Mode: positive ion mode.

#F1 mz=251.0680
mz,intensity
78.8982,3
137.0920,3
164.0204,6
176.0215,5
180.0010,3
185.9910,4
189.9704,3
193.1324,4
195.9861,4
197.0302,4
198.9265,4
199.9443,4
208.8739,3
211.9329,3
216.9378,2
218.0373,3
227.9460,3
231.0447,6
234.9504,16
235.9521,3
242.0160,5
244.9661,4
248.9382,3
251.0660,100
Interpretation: The ion is C14H12NaO3+. This ion alone may not settle the call. Retention 60 s.

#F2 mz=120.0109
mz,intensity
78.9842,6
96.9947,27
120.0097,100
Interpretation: Ion formula probably C3H6NO2S+. A better scan would help confirm this. Retention 62 s.

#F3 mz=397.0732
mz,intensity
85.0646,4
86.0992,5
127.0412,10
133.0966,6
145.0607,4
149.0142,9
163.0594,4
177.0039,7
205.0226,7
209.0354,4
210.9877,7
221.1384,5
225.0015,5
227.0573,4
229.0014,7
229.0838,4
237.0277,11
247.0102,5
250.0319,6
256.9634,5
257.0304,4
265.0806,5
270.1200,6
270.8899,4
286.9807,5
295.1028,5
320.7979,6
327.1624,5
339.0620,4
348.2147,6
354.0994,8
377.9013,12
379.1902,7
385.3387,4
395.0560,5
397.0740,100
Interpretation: Ion formula probably C15H18NaO11+. A better scan would help confirm this. Retention 65 s.

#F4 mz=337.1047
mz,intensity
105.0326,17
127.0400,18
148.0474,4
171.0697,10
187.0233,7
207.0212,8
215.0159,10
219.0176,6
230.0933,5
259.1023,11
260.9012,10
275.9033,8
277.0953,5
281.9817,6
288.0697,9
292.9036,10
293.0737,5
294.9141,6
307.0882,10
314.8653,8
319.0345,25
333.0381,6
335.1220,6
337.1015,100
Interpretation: The ion is C18H18NaO5+. This ion alone may not settle the call. Retention 66 s.

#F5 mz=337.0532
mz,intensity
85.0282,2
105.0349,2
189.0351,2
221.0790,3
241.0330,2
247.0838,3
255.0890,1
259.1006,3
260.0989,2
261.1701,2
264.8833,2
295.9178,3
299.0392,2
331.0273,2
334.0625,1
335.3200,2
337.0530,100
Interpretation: The ion is C13H14NaO9+. This ion alone may not settle the call. Retention 68 s.

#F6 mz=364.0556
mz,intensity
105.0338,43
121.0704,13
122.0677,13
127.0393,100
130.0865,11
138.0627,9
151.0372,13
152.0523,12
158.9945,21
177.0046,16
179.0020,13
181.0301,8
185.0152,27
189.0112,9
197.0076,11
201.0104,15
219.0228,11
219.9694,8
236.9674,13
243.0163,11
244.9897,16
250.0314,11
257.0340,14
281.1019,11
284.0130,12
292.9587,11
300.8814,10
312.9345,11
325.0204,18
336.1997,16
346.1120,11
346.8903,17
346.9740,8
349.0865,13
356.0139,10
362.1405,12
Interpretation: Ranked ion formulas (unconfirmed): C16H12F2N3O3S+ (78% of fragment height). Retention 69 s.

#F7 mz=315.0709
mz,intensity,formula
77.0388,3,
95.0499,3,
101.0231,6,C4H5O3+
105.0331,100,C7H5O+
106.0365,14,
111.0074,2,
119.0351,2,
120.0545,2,
123.0439,5,C7H7O2+
129.0191,2,
136.0752,2,
146.9708,2,
147.0287,6,C5H7O5+
149.0602,16,C9H9O2+
153.0547,3,
154.0424,2,
157.0181,2,
172.0806,2,
179.0487,2,
192.0370,4,
195.0624,3,
233.0348,2,
237.0271,1,
251.0513,3,
252.0553,3,
259.0379,2,
265.0587,1,
266.2252,2,
266.9133,2,
282.0684,2,
285.0544,2,
296.0387,2,
297.0613,10,C13H13O8+ loss of H2O
302.0852,2,
312.9383,3,
313.1380,2,
Interpretation: [M+H]+ of C13H14O9; best candidate, uncertain: 2-benzoyloxy-3,4,5-trihydroxyhexanedioic acid, O=C(OC(C(=O)O)C(O)C(O)C(O)C(=O)O)c1ccccc1. Retention 70 s.
Chance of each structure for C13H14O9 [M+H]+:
2-benzoyloxy-3,4,5-trihydroxyhexanedioic acid, O=C(OC(C(=O)O)C(O)C(O)C(O)C(=O)O)c1ccccc1, p=0.62
not listed, p=0.38

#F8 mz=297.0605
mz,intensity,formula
77.0391,9,C6H5+
105.0338,100,C7H5O+
106.0387,14,
112.9913,5,
145.0525,7,
167.0793,7,
175.0358,17,
177.0039,7,C5H5O7+
195.0349,4,
195.0610,8,
220.0331,7,
227.0853,8,
227.9584,5,
229.0860,3,
230.0872,5,
231.0687,3,
231.1020,10,
232.0917,8,
236.9003,9,
240.1466,8,
242.0152,4,
245.9770,5,
255.9589,7,
257.0254,7,
259.0225,5,
262.1620,3,
266.0063,8,
266.9448,6,
269.9216,6,
270.9266,5,
271.9004,4,
276.8842,4,
280.9639,5,
285.9945,5,
295.1221,4,
Interpretation: Likely formula C13H12O8 ([M+H]+, ion C13H13O8+). A better scan would help confirm this. Retention 70 s.
Chance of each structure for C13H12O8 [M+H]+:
2-(2-benzoyloxy-2-oxoethyl)-2-hydroxybutanedioic acid, O=C(O)CC(O)(CC(=O)OC(=O)c1ccccc1)C(=O)O, p=0.08
2-benzoyloxypropane-1,2,3-tricarboxylic acid, O=C(O)CC(CC(=O)O)(OC(=O)c1ccccc1)C(=O)O, p=0.05
not listed, p=0.87

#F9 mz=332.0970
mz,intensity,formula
77.0102,6,
85.0261,6,
86.0927,5,
101.0205,7,
105.0325,100,C7H5O+
111.0052,4,
121.0673,5,
123.0410,13,
124.9945,5,
125.0530,6,
129.0156,5,
147.0053,4,
147.0289,13,C5H7O5+
149.0196,5,
149.0565,18,
167.0677,5,
171.0661,11,C8H11O4+
175.0283,6,
192.9967,6,C5H5O8+
195.0449,6,
198.8924,5,
211.0963,10,C11H15O4+
215.0325,5,C12H7O4+
229.0644,7,
248.9861,10,
251.0488,9,
258.0516,7,
261.2120,5,
270.8973,6,
279.0717,5,C10H15O9+ loss of C3H3N
289.9338,7,
297.0623,51,C13H13O8+ loss of H2O + NH3
298.0632,7,
309.0670,5,
310.0675,13,
315.0711,9,C13H15O9+ loss of NH3
Interpretation: Likely formula C13H14O9 ([M+NH4]+, ion C13H18NO9+). A better scan would help confirm this. Retention 70 s.
Chance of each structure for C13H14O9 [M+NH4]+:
2-benzoyloxy-3,4,5-trihydroxyhexanedioic acid, O=C(OC(C(=O)O)C(O)C(O)C(O)C(=O)O)c1ccccc1, p=0.45
O=C(OC(C(O)C(=O)O)C(O)C(O)C(=O)O)c1ccccc1 (in silico), p=0.04
not listed, p=0.51

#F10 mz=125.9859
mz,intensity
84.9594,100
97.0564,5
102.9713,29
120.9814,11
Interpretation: Probably not a sample metabolite as such: calcium adduct ion, CaC3H4NO2+. Retention 71 s.

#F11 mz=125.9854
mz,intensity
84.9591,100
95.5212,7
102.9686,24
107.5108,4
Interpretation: Probably not a sample metabolite as such: calcium adduct ion, CaC3H4NO2+. A better scan would help confirm this. Retention 77 s.

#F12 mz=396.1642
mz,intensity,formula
145.0245,6,
147.9837,6,
175.0638,4,
177.0516,10,
190.0809,11,
194.9889,5,
197.0018,5,
207.0220,6,
215.0219,9,
216.0328,5,
217.1033,4,
219.0581,6,
222.9497,5,
229.0844,6,C14H13O3+
231.0453,6,
234.0018,5,
234.1097,78,
235.1094,9,C17H15O+
249.1259,5,C18H17O+
261.1924,7,
269.1014,5,C13H17O6+
280.0735,6,
284.0887,5,
304.9767,7,
310.9159,6,
315.0334,5,
332.0539,8,
353.0272,7,
354.8852,5,
367.0624,5,
373.0563,7,
374.6731,5,
377.9041,5,
394.1148,6,
394.1807,11,
396.1626,100,precursor
Interpretation: Likely formula C19H25NO8 ([M+H]+, ion C19H26NO8+). A better scan would help confirm this. Retention 79 s.
Chance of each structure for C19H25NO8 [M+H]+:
CC(O)Cc1cc(=O)c2cc(OC3OC(CO)C(O)C(O)C3O)ccc2n1C (in silico), p=0.10
not listed, p=0.90

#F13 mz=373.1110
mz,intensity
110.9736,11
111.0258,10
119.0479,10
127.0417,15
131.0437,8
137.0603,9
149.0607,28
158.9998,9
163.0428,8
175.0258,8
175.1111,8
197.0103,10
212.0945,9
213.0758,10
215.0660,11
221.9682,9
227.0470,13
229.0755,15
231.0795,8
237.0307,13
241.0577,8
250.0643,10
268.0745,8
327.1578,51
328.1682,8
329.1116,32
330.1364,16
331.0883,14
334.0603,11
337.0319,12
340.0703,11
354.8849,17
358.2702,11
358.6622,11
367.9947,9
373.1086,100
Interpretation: Ion formula probably C14H22NaO10+. A better scan would help confirm this. Some main peaks are unassigned, so the spectrum may be mixed. Retention 79 s.

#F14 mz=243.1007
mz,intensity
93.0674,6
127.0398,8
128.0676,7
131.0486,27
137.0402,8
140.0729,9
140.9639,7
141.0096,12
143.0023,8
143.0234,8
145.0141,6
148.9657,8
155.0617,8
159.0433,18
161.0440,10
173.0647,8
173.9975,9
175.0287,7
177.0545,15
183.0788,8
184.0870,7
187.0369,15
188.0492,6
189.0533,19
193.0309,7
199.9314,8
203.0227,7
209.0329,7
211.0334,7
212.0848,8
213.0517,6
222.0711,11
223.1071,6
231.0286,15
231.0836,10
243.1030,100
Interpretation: Ion formula probably C15H15O3+. Retention 80 s.

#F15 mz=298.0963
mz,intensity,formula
86.0873,4,
105.0329,13,C7H5O+
116.0694,4,
130.0510,5,C5H8NO3+
136.0606,100,C5H6N5+
137.0659,6,
145.0316,5,C6H9O2S+
147.0430,5,
161.0005,5,C4H5N2O3S+
163.0423,6,C6H11O3S+
164.9562,5,
165.0123,4,C7H5N2OS+
166.0594,3,
173.0818,4,
176.0357,3,
178.1269,3,
182.0753,5,C8H12N3S+
182.9514,4,
194.0791,3,
213.0532,4,
223.0417,4,
229.0818,3,
245.0150,4,
256.0467,4,
261.2191,3,
266.9969,3,
270.2711,3,
273.0796,4,
274.9346,3,
277.0958,4,
281.0739,4,
284.1111,4,
285.0846,7,
296.0172,4,
296.0733,4,
298.0927,40,precursor
Interpretation: Likely formula C11H15N5O3S ([M+H]+, ion C11H16N5O3S+). Retention 82 s.
Chance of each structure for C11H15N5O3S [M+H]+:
5'-methylthioadenosine, CSCC1OC(n2cnc3c(N)ncnc32)C(O)C1O, p=0.14
CSC1C(O)C(CO)OC1n1cnc2c(N)ncnc21, p=0.05
CC1(n2cnc3c(N)ncnc32)OC(CO)C(O)C1S, p=0.03
not listed, p=0.78

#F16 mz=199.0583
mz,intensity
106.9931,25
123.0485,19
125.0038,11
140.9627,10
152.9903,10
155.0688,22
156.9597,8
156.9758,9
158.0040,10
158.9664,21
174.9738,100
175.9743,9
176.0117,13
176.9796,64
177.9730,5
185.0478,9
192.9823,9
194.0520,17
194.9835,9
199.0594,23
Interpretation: The ion is C9H11O5+. A better scan would help confirm this. Some main peaks are unassigned, so the spectrum may be mixed. Retention 82 s.

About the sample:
Organism or sample type: Citrus sinensis
Instrument: maXis 4G
Preparation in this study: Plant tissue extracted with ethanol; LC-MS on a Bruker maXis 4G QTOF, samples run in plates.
Sample metadata: material: Budwood; strain: Ruby Red; hlb disease rating: 2.5; genotype: rootstock: 897 (Cleo x Flying Dragon Trifoliate); health: Unclassified
Project: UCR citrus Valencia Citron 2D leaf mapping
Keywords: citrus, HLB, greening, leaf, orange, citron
